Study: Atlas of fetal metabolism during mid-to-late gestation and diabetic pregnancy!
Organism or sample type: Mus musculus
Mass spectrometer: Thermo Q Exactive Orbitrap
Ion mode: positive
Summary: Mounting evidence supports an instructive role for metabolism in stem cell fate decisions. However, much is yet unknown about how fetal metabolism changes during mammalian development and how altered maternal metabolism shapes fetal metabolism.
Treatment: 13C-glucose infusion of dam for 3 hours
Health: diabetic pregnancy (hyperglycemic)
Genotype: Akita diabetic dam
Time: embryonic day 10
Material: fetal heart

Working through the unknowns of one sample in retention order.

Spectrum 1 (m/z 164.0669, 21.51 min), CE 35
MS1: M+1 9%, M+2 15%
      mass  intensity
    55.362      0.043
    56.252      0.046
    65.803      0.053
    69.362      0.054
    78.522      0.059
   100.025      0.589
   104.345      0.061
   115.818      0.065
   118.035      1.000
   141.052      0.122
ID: Likely magnesium adduct ion: MgC6H10N3O+.

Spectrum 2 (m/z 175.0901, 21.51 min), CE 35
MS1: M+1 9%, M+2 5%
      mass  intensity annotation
    50.931      0.044
    51.895      0.041
    88.022      1.000  C3H6NS+
   130.032      0.903 C5H8NOS+
ID: Tentative composition C7H15N2OS+.

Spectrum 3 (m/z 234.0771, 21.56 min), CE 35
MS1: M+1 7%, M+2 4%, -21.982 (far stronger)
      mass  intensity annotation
   112.074      0.112 C4H11NNaO+
   144.993      1.000 C3H6NaO3S+
   155.070      0.043
   163.003      0.073 C3H8NaO4S+
   166.145      0.040
   173.081      0.140
   180.870      0.032
   217.108      0.107
   234.076      0.330 C7H17NNaO4S+ (precursor)
ID: Tentatively C[N+](C)(CCO)CCCS(=O)(=O)[O-] (C7H17NO4S, [M+Na]+). Class: Organic sulfonic acids and derivatives.
Structure candidates for C7H17NO4S [M+Na]+, most likely first: C[N+](C)(CCO)CCCS(=O)(=O)[O-]: 0.59; something else: 0.41

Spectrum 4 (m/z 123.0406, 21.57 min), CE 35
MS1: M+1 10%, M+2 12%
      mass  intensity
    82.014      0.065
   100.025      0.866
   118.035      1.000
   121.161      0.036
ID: Likely magnesium adduct ion: MgC4H7N2O+.

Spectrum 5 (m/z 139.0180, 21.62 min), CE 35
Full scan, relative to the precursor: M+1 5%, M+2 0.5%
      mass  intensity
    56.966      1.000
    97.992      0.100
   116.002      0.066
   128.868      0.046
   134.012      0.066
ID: Likely calcium adduct ion: CaC4H7N2O+. This scan alone may not settle the call.

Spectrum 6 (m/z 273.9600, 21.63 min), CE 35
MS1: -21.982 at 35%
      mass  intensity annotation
    53.985      0.230
   140.052      0.328
   230.031      0.436
   256.934      1.000 C5H3ClN4NaOS2+
ID: Tentative composition C5H6ClN5NaOS2+. This scan alone may not settle the call.

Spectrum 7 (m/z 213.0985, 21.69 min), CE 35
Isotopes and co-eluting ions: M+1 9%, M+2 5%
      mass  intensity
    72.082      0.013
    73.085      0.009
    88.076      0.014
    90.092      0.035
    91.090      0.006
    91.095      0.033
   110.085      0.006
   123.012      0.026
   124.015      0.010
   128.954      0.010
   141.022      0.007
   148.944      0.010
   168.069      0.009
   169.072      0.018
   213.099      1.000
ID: Composition C7H18NO4S+; not identified further. Class: Organic sulfonic acids and derivatives. The selected precursor is its M+1 isotope peak.

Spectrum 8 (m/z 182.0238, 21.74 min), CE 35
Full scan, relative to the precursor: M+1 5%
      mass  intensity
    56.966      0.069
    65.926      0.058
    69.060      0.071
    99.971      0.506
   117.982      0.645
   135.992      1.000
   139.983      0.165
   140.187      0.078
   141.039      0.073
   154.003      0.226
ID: Reads as inorganic or metal-containing ion.

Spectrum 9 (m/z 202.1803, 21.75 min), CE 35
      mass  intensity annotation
    62.061      0.042  C2H8NO+
   102.092      0.289 C5H12NO+
   112.998      0.052
   119.076      0.044
   140.852      0.042
   202.180      1.000 C11H24NO2+ (precursor)
ID: [M+H]+ of C11H23NO2, probably 4-Hydroxy-1-(2-hydroxyethyl)-2,2,6,6-tetramethylpiperidine, CC1(C)CC(O)CC(C)(C)N1CCO. The spectrum may be mixed.
Structure candidates for C11H23NO2 [M+H]+, most likely first: 4-Hydroxy-1-(2-hydroxyethyl)-2,2,6,6-tetramethylpiperidine, CC1(C)CC(O)CC(C)(C)N1CCO: 0.77; something else: 0.23

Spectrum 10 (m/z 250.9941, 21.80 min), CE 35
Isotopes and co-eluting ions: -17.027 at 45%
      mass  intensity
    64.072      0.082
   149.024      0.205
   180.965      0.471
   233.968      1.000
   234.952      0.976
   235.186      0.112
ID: Reads as inorganic or metal-containing ion.

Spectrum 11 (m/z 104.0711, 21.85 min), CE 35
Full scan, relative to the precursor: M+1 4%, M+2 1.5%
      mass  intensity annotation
    57.034      0.167   C3H5O+
    58.066      0.207   C3H8N+
    86.061      1.000  C4H8NO+
    93.020      0.097
   104.071      0.798 C4H10NO2+ (precursor)
ID: Tentatively 3-aminoisobutanoic acid, CC(CN)C(=O)O (C4H9NO2, [M+H]+).
Structure candidates for C4H9NO2 [M+H]+, most likely first: 3-aminoisobutanoic acid, CC(CN)C(=O)O: 0.62; something else: 0.38

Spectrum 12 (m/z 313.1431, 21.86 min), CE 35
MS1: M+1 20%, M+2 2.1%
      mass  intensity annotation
    91.030      0.021
    91.055      1.000    C7H7+
   149.024      0.390  C8H5O3+
   176.026      0.033
   193.134      0.048
ID: [M+H]+ of C19H20O4; probably Benzyl butyl phthalate, CCCCOC(=O)c1ccccc1C(=O)OCc1ccccc1 or a near isomer. Class: Benzene and substituted derivatives.
Structure candidates for C19H20O4 [M+H]+, most likely first: Benzyl butyl phthalate, CCCCOC(=O)c1ccccc1C(=O)OCc1ccccc1: 0.86; something else: 0.14

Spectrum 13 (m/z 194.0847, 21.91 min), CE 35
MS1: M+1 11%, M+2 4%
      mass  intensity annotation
    58.066      0.029   C3H8N+
    64.885      0.033
    71.074      0.046
    72.082      0.475  C4H10N+
   114.995      0.031
   123.011      0.222 C3H7O3S+
   127.853      0.030
   135.044      0.082
   141.022      0.071
   147.081      0.157
   194.085      1.000 C7H16NO3S+ (precursor)
ID: Tentative composition C7H16NO3S+.

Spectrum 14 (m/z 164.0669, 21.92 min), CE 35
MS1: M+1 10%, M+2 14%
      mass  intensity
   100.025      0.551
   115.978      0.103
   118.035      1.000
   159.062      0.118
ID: Likely magnesium adduct ion: MgC6H10N3O+. This scan alone may not settle the call.

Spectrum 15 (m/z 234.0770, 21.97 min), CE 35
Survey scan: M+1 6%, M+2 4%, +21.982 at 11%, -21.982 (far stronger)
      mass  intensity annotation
    79.987      0.032
   112.074      0.113 C4H11NNaO+
   116.078      0.044
   127.077      0.035
   144.993      1.000 C3H6NaO3S+
   155.071      0.042
   173.082      0.119
   217.107      0.087
   234.077      0.321 C7H17NNaO4S+ (precursor)
ID: Tentatively C[N+](C)(CCO)CCCS(=O)(=O)[O-] (C7H17NO4S, [M+Na]+). Class: Organic sulfonic acids and derivatives.
Structure candidates for C7H17NO4S [M+Na]+, most likely first: C[N+](C)(CCO)CCCS(=O)(=O)[O-]: 0.59; something else: 0.41

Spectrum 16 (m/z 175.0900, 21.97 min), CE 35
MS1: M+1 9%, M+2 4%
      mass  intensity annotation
    51.915      0.033
    71.037      0.037
    88.022      0.847  C3H6NS+
   130.032      1.000 C5H8NOS+
   151.058      0.038
   175.090      0.069 C7H15N2OS+ (precursor)
ID: Ion C7H15N2OS+, likely [M+H]+ of C7H14N2OS; structure open.
Structure candidates for C7H14N2OS [M+H]+, most likely first: N,N-dimethylmorpholine-4-carbothioamide, CN(C)C(=S)N1CCOCC1: 0.11; something else: 0.89

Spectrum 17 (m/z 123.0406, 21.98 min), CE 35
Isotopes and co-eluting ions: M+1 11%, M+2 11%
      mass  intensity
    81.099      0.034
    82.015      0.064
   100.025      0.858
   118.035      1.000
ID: Likely magnesium adduct ion: MgC4H7N2O+.

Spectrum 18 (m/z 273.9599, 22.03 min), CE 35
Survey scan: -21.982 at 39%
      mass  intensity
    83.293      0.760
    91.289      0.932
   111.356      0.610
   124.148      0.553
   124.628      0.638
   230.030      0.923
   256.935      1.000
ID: Reads as inorganic or metal-containing ion. This scan alone may not settle the call.

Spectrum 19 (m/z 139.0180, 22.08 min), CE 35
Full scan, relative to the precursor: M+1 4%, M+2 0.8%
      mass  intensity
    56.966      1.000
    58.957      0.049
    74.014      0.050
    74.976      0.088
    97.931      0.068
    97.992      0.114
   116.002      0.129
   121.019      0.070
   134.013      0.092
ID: Likely calcium adduct ion: CaC4H7N2O+. This scan alone may not settle the call.

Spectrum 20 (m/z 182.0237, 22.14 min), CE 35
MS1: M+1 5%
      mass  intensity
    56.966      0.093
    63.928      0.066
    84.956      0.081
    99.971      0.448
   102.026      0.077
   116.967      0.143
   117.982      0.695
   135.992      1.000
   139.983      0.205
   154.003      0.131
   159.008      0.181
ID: Reads as inorganic or metal-containing ion.

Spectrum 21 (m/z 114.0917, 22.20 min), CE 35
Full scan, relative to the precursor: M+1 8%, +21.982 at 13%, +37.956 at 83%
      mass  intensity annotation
    61.894      0.313
    65.000      0.272
    70.066      1.000   C4H8N+
    70.937      0.292
    88.076      0.699 C4H10NO+
ID: Ion C6H12NO+, likely [M+H]+ of C6H11NO; structure open.

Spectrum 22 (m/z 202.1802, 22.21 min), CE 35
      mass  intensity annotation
    51.076      0.041
    62.061      0.084  C2H8NO+
   102.092      0.373 C5H12NO+
   159.997      0.047
   181.882      0.048
   202.180      1.000 C11H24NO2+ (precursor)
ID: [M+H]+ of C11H23NO2, probably 4-Hydroxy-1-(2-hydroxyethyl)-2,2,6,6-tetramethylpiperidine, CC1(C)CC(O)CC(C)(C)N1CCO. The spectrum may be mixed.
Structure candidates for C11H23NO2 [M+H]+, most likely first: 4-Hydroxy-1-(2-hydroxyethyl)-2,2,6,6-tetramethylpiperidine, CC1(C)CC(O)CC(C)(C)N1CCO: 0.77; something else: 0.23
